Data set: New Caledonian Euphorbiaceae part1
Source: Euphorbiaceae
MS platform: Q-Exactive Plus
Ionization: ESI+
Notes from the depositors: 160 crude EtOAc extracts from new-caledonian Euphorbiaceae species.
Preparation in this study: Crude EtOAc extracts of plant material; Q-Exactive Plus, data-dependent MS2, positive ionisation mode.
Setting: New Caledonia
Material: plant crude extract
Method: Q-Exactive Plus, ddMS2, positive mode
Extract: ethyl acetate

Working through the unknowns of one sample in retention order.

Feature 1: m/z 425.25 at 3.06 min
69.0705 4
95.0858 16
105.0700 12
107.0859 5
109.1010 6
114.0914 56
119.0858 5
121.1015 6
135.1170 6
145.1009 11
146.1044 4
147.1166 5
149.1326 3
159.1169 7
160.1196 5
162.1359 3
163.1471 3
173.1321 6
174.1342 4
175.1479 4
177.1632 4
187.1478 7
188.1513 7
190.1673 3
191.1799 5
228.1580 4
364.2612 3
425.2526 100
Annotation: By mass alone: 173.1321 C13H17+, 159.1169 C12H15+, 149.1326 C11H17+, 145.1009 C11H13+, 119.0858 C9H11+, 114.0914 C6H12NO+, 109.1010 C8H13+, 107.0859 C8H11+, 105.0700 C8H9+, 95.0858 C7H11+, 69.0705 C5H9+. No confident formula. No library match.

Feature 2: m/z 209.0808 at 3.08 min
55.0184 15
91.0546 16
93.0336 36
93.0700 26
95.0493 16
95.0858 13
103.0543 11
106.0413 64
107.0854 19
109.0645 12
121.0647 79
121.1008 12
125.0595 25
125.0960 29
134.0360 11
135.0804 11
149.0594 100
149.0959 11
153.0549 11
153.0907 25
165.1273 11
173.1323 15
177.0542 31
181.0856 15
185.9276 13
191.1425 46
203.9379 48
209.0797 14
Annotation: By mass alone: 153.0549 C8H9O3+, 149.0959 C10H13O+, 135.0804 C9H11O+, 125.0595 C7H9O2+, 121.0647 C8H9O+, 109.0645 C7H9O+, 107.0854 C8H11+, 103.0543 C8H7+, 95.0858 C7H11+, 95.0493 C6H7O+, 93.0700 C7H9+, 93.0336 C6H5O+, 91.0546 C7H7+, 55.0184 C3H3O+. No confident formula. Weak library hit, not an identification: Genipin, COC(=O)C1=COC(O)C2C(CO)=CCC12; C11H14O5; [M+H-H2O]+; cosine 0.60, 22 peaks.

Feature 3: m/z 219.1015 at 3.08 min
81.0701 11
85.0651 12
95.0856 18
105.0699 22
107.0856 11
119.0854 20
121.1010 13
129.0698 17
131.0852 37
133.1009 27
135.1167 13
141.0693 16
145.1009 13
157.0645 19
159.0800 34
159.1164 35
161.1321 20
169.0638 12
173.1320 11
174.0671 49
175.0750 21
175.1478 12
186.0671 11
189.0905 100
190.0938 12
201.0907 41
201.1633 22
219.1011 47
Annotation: By mass alone: 159.1164 C12H15+, 157.0645 C11H9O+, 145.1009 C11H13+, 131.0852 C10H11+, 129.0698 C10H9+, 119.0854 C9H11+, 107.0856 C8H11+, 105.0699 C8H9+, 95.0856 C7H11+, 85.0651 C5H9O+, 81.0701 C6H9+. No confident formula. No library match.

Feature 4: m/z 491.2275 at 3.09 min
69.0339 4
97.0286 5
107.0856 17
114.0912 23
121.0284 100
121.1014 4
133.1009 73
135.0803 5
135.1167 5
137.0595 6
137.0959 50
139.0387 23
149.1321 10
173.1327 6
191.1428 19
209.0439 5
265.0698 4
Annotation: By mass alone: 173.1327 C13H17+, 149.1321 C11H17+, 139.0387 C7H7O3+, 137.0959 C9H13O+, 114.0912 C6H12NO+, 107.0856 C8H11+. No confident formula. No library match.

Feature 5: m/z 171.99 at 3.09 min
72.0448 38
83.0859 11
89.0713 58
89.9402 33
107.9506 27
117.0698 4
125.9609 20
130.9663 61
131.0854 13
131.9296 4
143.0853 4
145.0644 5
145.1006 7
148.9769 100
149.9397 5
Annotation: Likely inorganic or metal-containing ion.

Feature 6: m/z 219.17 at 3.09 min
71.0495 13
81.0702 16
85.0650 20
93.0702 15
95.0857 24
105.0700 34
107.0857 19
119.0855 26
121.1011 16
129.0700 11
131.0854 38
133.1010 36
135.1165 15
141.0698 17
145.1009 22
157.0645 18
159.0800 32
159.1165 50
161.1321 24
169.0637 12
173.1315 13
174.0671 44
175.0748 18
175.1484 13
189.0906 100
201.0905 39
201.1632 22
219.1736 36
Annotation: By mass alone: 85.0650 C5H9O+, 71.0495 C4H7O+. No confident formula. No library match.

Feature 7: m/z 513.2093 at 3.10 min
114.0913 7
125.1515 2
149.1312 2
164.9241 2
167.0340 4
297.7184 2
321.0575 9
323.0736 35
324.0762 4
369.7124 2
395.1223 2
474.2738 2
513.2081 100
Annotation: By mass alone: 114.0913 C6H12NO+. No confident formula. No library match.

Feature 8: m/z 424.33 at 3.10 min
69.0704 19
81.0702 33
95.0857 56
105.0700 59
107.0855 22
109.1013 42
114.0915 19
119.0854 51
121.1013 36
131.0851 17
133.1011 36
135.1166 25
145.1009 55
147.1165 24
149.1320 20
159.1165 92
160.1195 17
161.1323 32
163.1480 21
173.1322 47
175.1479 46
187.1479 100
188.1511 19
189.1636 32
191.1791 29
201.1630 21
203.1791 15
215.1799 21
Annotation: By mass alone: 173.1322 C13H17+, 163.1480 C12H19+, 161.1323 C12H17+, 159.1165 C12H15+, 145.1009 C11H13+, 119.0854 C9H11+, 114.0915 C6H12NO+, 109.1013 C8H13+, 107.0855 C8H11+, 105.0700 C8H9+, 95.0857 C7H11+, 81.0702 C6H9+, 69.0704 C5H9+. No confident formula. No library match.

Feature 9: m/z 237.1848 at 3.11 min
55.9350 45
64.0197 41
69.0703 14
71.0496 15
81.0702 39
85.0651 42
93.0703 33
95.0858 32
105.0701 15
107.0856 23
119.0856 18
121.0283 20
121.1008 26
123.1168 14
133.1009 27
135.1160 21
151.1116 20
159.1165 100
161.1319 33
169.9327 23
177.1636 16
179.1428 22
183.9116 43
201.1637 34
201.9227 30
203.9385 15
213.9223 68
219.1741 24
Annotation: By mass alone: 151.1116 C10H15O+, 119.0856 C9H11+, 107.0856 C8H11+, 105.0701 C8H9+, 95.0858 C7H11+, 93.0703 C7H9+, 85.0651 C5H9O+, 81.0702 C6H9+, 71.0496 C4H7O+, 69.0703 C5H9+. No confident formula. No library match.

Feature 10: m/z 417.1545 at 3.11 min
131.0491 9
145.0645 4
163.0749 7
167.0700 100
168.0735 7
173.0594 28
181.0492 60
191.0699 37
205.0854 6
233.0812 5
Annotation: No confident formula. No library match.

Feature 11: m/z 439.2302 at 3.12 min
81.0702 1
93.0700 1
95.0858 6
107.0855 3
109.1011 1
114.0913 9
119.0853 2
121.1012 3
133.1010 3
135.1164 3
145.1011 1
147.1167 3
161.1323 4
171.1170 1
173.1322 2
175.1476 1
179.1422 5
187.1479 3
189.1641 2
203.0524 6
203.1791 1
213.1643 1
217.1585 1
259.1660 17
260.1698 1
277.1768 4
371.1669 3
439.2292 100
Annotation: By mass alone: 173.1322 C13H17+, 171.1170 C13H15+, 161.1323 C12H17+, 145.1011 C11H13+, 119.0853 C9H11+, 114.0913 C6H12NO+, 109.1011 C8H13+, 107.0855 C8H11+, 95.0858 C7H11+, 93.0700 C7H9+, 81.0702 C6H9+. No confident formula. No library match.

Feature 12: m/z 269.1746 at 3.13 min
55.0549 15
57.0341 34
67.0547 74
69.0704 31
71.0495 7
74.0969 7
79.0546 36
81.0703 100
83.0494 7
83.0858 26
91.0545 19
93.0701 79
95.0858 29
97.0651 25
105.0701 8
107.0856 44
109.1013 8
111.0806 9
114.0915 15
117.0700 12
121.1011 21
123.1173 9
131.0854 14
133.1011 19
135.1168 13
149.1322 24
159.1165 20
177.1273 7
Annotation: By mass alone: 149.1322 C11H17+, 111.0806 C7H11O+, 109.1013 C8H13+, 107.0856 C8H11+, 105.0701 C8H9+, 97.0651 C6H9O+, 95.0858 C7H11+, 93.0701 C7H9+, 91.0545 C7H7+, 83.0858 C6H11+, 83.0494 C5H7O+, 81.0703 C6H9+, 79.0546 C6H7+, 74.0969 C4H12N+, 71.0495 C4H7O+, 69.0704 C5H9+, 67.0547 C5H7+. No confident formula. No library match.

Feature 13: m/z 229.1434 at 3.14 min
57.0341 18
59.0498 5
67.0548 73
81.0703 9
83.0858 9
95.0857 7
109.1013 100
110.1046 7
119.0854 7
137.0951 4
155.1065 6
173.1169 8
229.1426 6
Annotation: By mass alone: 155.1065 C9H15O2+, 109.1013 C8H13+, 95.0857 C7H11+, 83.0858 C6H11+, 81.0703 C6H9+, 67.0548 C5H7+. No confident formula. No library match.

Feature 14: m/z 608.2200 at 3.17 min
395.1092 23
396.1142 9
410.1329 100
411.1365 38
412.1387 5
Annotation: Ion C31H36NaO11+, likely [M+Na]+ of C31H36O11; structure open. What was isolated is the M+1 isotope of that ion.

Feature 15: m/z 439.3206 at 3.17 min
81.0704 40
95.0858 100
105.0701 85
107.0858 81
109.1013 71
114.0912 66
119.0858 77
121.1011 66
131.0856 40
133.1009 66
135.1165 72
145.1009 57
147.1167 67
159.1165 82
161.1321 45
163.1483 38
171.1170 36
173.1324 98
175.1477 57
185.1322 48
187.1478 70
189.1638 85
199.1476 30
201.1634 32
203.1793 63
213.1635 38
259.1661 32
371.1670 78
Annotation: By mass alone: 173.1324 C13H17+, 171.1170 C13H15+, 163.1483 C12H19+, 161.1321 C12H17+, 159.1165 C12H15+, 145.1009 C11H13+, 131.0856 C10H11+, 119.0858 C9H11+, 114.0912 C6H12NO+, 109.1013 C8H13+, 107.0858 C8H11+, 105.0701 C8H9+, 95.0858 C7H11+, 81.0704 C6H9+. No confident formula. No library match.

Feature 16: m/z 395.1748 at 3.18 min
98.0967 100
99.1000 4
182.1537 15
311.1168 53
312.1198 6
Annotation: By mass alone: 98.0967 C6H12N+. No confident formula. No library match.

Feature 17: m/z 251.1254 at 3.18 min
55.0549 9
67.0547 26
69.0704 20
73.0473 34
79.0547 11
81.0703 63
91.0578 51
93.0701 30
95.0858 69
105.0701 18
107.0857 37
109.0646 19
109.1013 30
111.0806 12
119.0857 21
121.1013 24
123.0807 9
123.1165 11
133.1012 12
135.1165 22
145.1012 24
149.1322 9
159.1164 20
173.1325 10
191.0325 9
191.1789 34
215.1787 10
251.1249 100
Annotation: By mass alone: 149.1322 C11H17+, 123.0807 C8H11O+, 111.0806 C7H11O+, 109.1013 C8H13+, 109.0646 C7H9O+, 107.0857 C8H11+, 95.0858 C7H11+, 93.0701 C7H9+, 81.0703 C6H9+, 79.0547 C6H7+, 69.0704 C5H9+, 67.0547 C5H7+. No confident formula. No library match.

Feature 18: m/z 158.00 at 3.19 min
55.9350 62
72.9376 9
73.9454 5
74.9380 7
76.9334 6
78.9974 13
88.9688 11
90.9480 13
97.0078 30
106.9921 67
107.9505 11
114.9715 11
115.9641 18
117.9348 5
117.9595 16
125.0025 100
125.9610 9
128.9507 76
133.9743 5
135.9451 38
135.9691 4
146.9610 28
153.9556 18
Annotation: Likely inorganic or metal-containing ion.

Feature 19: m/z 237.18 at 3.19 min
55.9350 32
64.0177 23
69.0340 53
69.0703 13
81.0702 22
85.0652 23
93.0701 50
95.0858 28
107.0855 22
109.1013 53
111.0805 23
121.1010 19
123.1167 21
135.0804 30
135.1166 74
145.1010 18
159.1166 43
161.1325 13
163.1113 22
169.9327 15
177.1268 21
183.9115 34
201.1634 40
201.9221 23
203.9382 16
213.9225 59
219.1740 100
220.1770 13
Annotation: No confident formula. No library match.
